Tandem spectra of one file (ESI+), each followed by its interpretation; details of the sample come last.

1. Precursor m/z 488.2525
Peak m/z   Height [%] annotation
55.0548    3
57.0340    5          C3H5O+
59.0496    1
67.0545    17         C5H7+
69.0702    47         C5H9+
70.0736    3
71.0494    2
81.0679    1
81.0702    3
83.0855    5          C6H11+
84.0196    1
85.0648    2
89.0598    5          C4H9O2+
93.0699    1
99.0441    1
109.0651   1
109.1012   100        C8H13+
110.1046   10
111.1169   18         C8H15+
112.1203   1
121.1014   2
127.1119   89         C8H15O+
128.1151   9
129.1277   7          C8H17O+
133.0650   2
133.0863   3
143.1069   1
145.1226   5          C8H17O2+
180.1019   1
217.0813   3
239.7969   1
250.0238   1
299.8704   1
307.0848   4
325.0945   2
345.1437   2
Interpretation: Best ion formula, uncertain: C20H42NO10S+. This ion alone may not settle the call. Observed at 198 s.

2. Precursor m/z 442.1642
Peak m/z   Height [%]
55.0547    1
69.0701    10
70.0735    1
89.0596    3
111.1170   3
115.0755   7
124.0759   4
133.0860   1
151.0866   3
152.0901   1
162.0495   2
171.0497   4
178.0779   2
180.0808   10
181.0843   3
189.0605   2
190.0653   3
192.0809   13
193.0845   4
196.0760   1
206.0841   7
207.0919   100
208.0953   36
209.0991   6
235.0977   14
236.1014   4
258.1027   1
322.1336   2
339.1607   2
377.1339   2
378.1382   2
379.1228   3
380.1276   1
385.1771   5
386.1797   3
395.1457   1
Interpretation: Fragments with one fitting formula: 115.0755 C6H11O2+, 69.0701 C5H9+. No formula scored well. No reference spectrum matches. Observed at 199 s.

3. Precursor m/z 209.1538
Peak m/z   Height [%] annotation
67.0545    2
71.0494    7          C4H7O+
81.0699    4          C6H9+
83.0492    7          C5H7O+
85.0648    2
93.0699    9          C7H9+
95.0490    4          C6H7O+
95.0855    2
99.0440    21         C5H7O2+
99.0804    18         C6H11O+
105.0335   51         C7H5O+
105.0699   3
107.0855   4          C8H11+
109.0649   9          C7H9O+
109.1012   18         C8H13+
111.0805   7          C7H11O+ (loss of C6H10O)
119.0856   3
121.1013   4
123.0804   3
127.0755   7          C7H11O2+ (loss of C6H10)
131.0858   3
133.1013   12         C10H13+ (loss of C3H8O2)
135.0806   4
135.1169   2
145.1013   6          C11H13+ (loss of C2H8O2)
147.1170   3
149.0597   100
149.1323   3
151.1117   7          C10H15O+ (loss of C3H6O)
153.0910   16         C9H13O2+ (loss of C4H8)
163.1115   5          C11H15O+ (loss of C2H6O)
165.1274   7          C11H17O+ (loss of C2H4O)
173.1326   5          C13H17+ (loss of 2 H2O)
191.1069   7
191.1432   2
209.1536   4          C13H21O2+ precursor
Interpretation: C13H21O2+; most likely C13H20O2 as [M+H]+. No structure assigned. Observed at 199 s.

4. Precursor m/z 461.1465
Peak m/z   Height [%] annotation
55.0547    9          C4H7+
69.0702    100        C5H9+
70.0736    18
73.0651    8          C4H9O+
85.0649    11         C5H9O+
89.0598    13
95.0492    7          C6H7O+
97.0649    12         C6H9O+
99.0441    11         C5H7O2+
107.0855   8          C8H11+
109.0649   7          C7H9O+
111.1169   38         C8H15+
112.1202   7
115.0755   73         C6H11O2+
116.0788   17
123.0806   12         C8H11O+
125.0963   13         C8H13O+
129.1274   8          C8H17O+
137.0576   87
139.0760   7          C8H11O2+
141.0913   9          C8H13O2+
180.1021   45
202.9623   12
209.1176   8
220.9725   20
237.0735   40
251.1256   18         C10H15N6O2+
317.0302   18
331.0823   7
404.1266   52
405.1295   23
406.1234   11
415.1294   14
433.1402   16
434.1443   8
461.1462   19         C22H23ClN6NaO2+ precursor
Interpretation: Tentatively CCCC(O)c1nc(Cl)c(CO)n1Cc1ccc(-c2ccccc2-c2nn[nH]n2)cc1 or a related isomer (C22H23ClN6O2, [M+Na]+). This scan alone may not settle the call. Observed at 200 s.
Candidates for C22H23ClN6O2 [M+Na]+, with the chance of each: CCCC(O)c1nc(Cl)c(CO)n1Cc1ccc(-c2ccccc2-c2nn[nH]n2)cc1: 0.17 | CC(O)CCc1nc(Cl)c(CO)n1Cc1ccc(-c2ccccc2-c2nn[nH]n2)cc1: 0.13 | CCCCc1nc(Cl)c(C(O)O)n1Cc1ccc(-c2ccccc2-c2nn[nH]n2)cc1: 0.09 | not listed: 0.61

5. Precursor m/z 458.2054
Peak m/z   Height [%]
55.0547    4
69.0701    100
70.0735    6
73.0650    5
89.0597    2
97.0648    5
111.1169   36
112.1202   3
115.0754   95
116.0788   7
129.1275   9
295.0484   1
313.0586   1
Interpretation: Fragments with one fitting formula: 129.1275 C8H17O+, 115.0754 C6H11O2+, 111.1169 C8H15+, 97.0648 C6H9O+, 73.0650 C4H9O+, 69.0701 C5H9+. Candidate ion formulas, none certain: C18H36NO10S+ (82% of fragment height). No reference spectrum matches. Observed at 201 s.

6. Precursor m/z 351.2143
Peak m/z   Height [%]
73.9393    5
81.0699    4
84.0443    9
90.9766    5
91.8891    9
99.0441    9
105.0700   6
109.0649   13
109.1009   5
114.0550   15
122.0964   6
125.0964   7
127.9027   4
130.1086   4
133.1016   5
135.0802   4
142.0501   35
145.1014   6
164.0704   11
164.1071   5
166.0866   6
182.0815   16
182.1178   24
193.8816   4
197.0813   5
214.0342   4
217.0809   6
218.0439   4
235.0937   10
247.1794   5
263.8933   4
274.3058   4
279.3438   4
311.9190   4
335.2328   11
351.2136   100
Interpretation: Best ion formula, uncertain: C18H32NaO5+. This scan alone may not settle the call. Observed at 201 s.

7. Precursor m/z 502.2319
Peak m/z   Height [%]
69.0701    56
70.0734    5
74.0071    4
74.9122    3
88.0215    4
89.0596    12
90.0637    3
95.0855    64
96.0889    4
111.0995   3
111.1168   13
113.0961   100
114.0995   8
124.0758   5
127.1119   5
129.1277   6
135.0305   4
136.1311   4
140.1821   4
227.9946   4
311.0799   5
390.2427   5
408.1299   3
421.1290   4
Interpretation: Fragments with one fitting formula: 129.1277 C8H17O+, 124.0758 C7H10NO+, 113.0961 C7H13O+, 111.1168 C8H15+, 95.0855 C7H11+, 89.0596 C4H9O2+, 69.0701 C5H9+. Candidate ion formulas, none certain: C20H40NO11S+ (68% of fragment height). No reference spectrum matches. Observed at 201 s.

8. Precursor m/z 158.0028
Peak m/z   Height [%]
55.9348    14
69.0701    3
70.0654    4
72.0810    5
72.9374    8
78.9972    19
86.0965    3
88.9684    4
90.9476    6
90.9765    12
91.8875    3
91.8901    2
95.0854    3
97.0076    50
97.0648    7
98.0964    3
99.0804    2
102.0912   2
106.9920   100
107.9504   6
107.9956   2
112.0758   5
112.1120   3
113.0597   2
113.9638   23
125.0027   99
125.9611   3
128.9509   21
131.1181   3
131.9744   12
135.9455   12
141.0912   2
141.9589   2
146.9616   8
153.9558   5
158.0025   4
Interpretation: No formula scored well. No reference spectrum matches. Observed at 202 s.

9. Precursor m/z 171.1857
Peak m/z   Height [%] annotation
55.0548    5          C4H7+
67.0547    5          C5H7+
69.0703    4          C5H9+
72.0447    6
72.0811    5          C4H10N+ (loss of C6H13N)
83.0856    7          C6H11+ (loss of C4H12N2)
86.0966    4
88.9526    10
89.0709    10
89.9400    3
93.0701    4
95.0856    5
97.0650    3
97.1013    2
100.1121   100        C6H14N+ (loss of C4H9N)
101.1157   5
107.0857   4
109.1014   7
111.0445   3
111.0806   6
113.0599   3
113.1077   5          C6H13N2+ (loss of C4H10)
122.0194   5
125.0965   3
126.0916   3
128.1436   9          C8H18N+ (loss of C2H5N)
130.0083   4
130.9667   10
132.0040   3
139.0185   3
142.1466   19
148.0189   3
148.0278   3
148.9771   13
150.0143   12
171.1856   9          C10H23N2+ precursor
Interpretation: C10H23N2+; most likely C10H22N2 as [M+H]+. No structure assigned. Observed at 203 s.
Candidates for C10H22N2 [M+H]+, with the chance of each: N,N,N',N'-tetraethylethene-1,2-diamine, CCN(C=CN(CC)CC)CC: 0.17 | not listed: 0.83

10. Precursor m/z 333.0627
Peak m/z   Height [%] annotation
91.8881    1
95.0854    1          C7H11+
107.0491   2          C7H7O+
109.0650   1          C7H9O+
111.0804   1          C7H11O+
113.0597   1          C6H9O2+
121.1011   1          C9H13+
124.0217   1          C6H6NS+
125.0963   1          C8H13O+
135.0440   1          C8H7O2+
149.0600   1          C9H9O2+
150.0371   3          C8H8NS+
152.0330   1
152.0531   1          C8H10NS+
170.0633   1          C8H12NOS+
177.0507   1
178.0321   9          C9H8NOS+
179.0357   2
180.0278   1
180.0478   5          C9H10NOS+
181.0513   1
182.0440   1
196.0430   11         C9H10NO2S+
197.0467   2
198.0390   1
210.1126   2
258.0151   1
333.0626   100        C12H14N4NaO4S+ precursor
Interpretation: Likely Sulfadimethoxine, COc1cc(NS(=O)(=O)c2ccc(N)cc2)nc(OC)n1 (C12H14N4O4S, [M+Na]+). Class: Benzene and substituted derivatives. This ion alone may not settle the call. Observed at 203 s.

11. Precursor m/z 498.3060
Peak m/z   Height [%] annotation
69.0701    10         C5H9+
99.0440    26         C5H7O2+
99.0804    10         C6H11O+
113.0597   11         C6H9O2+
127.0755   17         C7H11O2+
175.0755   17         C11H11O2+
177.0911   15         C11H13O2+
183.1171   12         C14H15+
185.1326   16         C14H17+
189.0912   11         C12H13O2+
191.1067   13         C12H15O2+
211.1118   10         C15H15O+
225.1273   13         C16H17O+
227.1429   52         C16H19O+
228.1465   10
231.1380   11         C15H19O2+
265.1584   20         C19H21O+
283.1694   10
297.1843   9
307.1690   52
308.1726   11
325.1796   49
326.1831   11
339.1955   11
343.1902   22
349.1798   15
367.1906   20         C23H27O4+
367.2263   10         C24H31O3+
385.2007   15         C23H29O5+
385.2366   11         C24H33O4+
391.2262   13
409.2370   22         C26H33O4+ (loss of H11NO4)
427.2476   26         C26H35O5+ (loss of H9NO3)
428.2513   9
445.2582   100        C26H37O6+ (loss of 2 H2O + NH3)
446.2615   32
Interpretation: C26H44NO8+; most likely C26H40O8 as [M+NH4]+. No structure assigned. Observed at 203 s.

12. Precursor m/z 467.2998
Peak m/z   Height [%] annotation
55.0547    12         C4H7+
67.0545    10         C5H7+
69.0701    18         C5H9+
83.0857    14         C6H11+
85.0648    100        C5H9O+
95.0855    21         C7H11+
99.0804    42         C6H11O+
107.0857   19         C8H11+
109.1012   10         C8H13+
111.0806   37         C7H11O+
119.0856   21         C9H11+
121.1014   17         C9H13+
125.0963   55         C8H13O+
127.0756   26         C7H11O2+
133.1015   15         C10H13+
137.0964   10         C9H13O+
147.1172   11         C11H15+
149.0960   11         C10H13O+
159.1167   13         C12H15+
161.0963   9          C11H13O+
171.1167   10         C13H15+
173.0963   10         C12H13O+
173.1330   10         C13H17+
177.0912   13         C11H13O2+
183.1172   23         C14H15+
223.1115   10         C16H15O+
225.1275   13         C16H17O+
241.1221   10         C16H17O2+
243.1376   10         C16H19O2+
251.1794   25         C19H23+
293.1901   19
311.2005   14
395.2585   10         C26H35O3+ (loss of H8O4)
413.2683   25         C26H37O4+ (loss of 3 H2O)
431.2792   35         C26H39O5+ (loss of 2 H2O)
432.2832   11
Interpretation: Best ion formula, uncertain: C26H43O7+. This scan alone may not settle the call. Observed at 204 s.

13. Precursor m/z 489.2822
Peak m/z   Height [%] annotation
59.0496    8          C3H7O+
81.9298    5
89.0594    5
90.0449    5
91.8890    11
95.0854    5          C7H11+
99.0440    6          C5H7O2+
107.9135   5
109.1012   8          C8H13+
121.1014   8          C9H13+
125.0964   6          C8H13O+
180.1022   6
226.0356   5
307.0808   7
374.9630   5
489.2817   100        C26H42NaO7+ precursor
Interpretation: Best ion formula, uncertain: C26H42NaO7+. This scan alone may not settle the call. Observed at 205 s.

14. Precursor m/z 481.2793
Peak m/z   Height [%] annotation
69.0702    25         C5H9+
99.0440    65         C5H7O2+
107.0855   25         C8H11+
113.0599   23         C6H9O2+
119.0857   27         C9H11+
127.0755   41         C7H11O2+
133.1014   22         C10H13+
137.0963   23         C9H13O+
161.0959   25         C11H13O+
175.0752   37         C11H11O2+
177.0909   28         C11H13O2+
183.1171   23         C14H15+
185.1327   47         C14H17+
189.0913   37         C12H13O2+
191.1067   29         C12H15O2+
211.1120   24         C15H15O+
213.1276   24         C15H17O+
225.1276   24         C16H17O+
227.1429   100        C16H19O+
243.1378   22         C16H19O2+
265.1585   53
279.1741   25
307.1690   89
308.1729   32
321.1850   29
325.1797   95
326.1820   26
339.1954   37
343.1898   39
349.1800   33         C23H25O3+
367.1905   43         C23H27O4+
385.2001   29         C23H29O5+ (loss of C3H12O3)
385.2366   21         C24H33O4+ (loss of C2H8O4)
409.2375   42         C26H33O4+ (loss of H8O4)
427.2483   40         C26H35O5+ (loss of 3 H2O)
445.2584   92         C26H37O6+ (loss of 2 H2O)
Interpretation: Best ion formula, uncertain: C26H41O8+. This ion alone may not settle the call. Observed at 205 s.

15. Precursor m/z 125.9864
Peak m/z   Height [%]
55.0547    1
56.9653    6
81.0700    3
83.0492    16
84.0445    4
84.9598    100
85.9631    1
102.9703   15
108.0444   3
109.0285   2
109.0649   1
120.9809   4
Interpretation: Reads as calcium adduct ion (CaC3H4NO2+). Observed at 206 s.

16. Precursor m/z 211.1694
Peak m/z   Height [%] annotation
55.0547    6          C4H7+
67.0546    7          C5H7+
69.0338    6          C4H5O+
69.0702    12         C5H9+
71.0494    4          C4H7O+
81.0700    14         C6H9+
83.0492    12         C5H7O+
83.0856    8          C6H11+
85.0648    4          C5H9O+
93.0699    9          C7H9+
95.0491    6          C6H7O+
95.0855    28         C7H11+
99.0804    5          C6H11O+
105.0336   56
105.0700   5          C8H9+
107.0856   21         C8H11+
109.0649   11         C7H9O+
109.1013   90         C8H13+
110.1046   9
111.0806   4          C7H11O+
119.0857   24
121.1013   11         C9H13+ (loss of C4H10O2)
123.0806   12         C8H11O+ (loss of C5H12O)
123.1169   9          C9H15+ (loss of C4H8O2)
133.1014   23         C10H13+ (loss of C3H10O2)
135.1170   83         C10H15+ (loss of C3H8O2)
136.1205   10
137.0964   17         C9H13O+ (loss of C4H10O)
149.0598   100
149.1327   7          C11H17+ (loss of C2H6O2)
150.0630   13
151.1118   11         C10H15O+ (loss of C3H8O)
151.1482   13         C11H19+ (loss of C2H4O2)
175.1483   27         C13H19+ (loss of 2 H2O)
176.1516   5
193.1591   20         C13H21O+ (loss of H2O)
Interpretation: C13H23O2+; most likely C13H22O2 as [M+H]+. No structure assigned. Observed at 206 s.

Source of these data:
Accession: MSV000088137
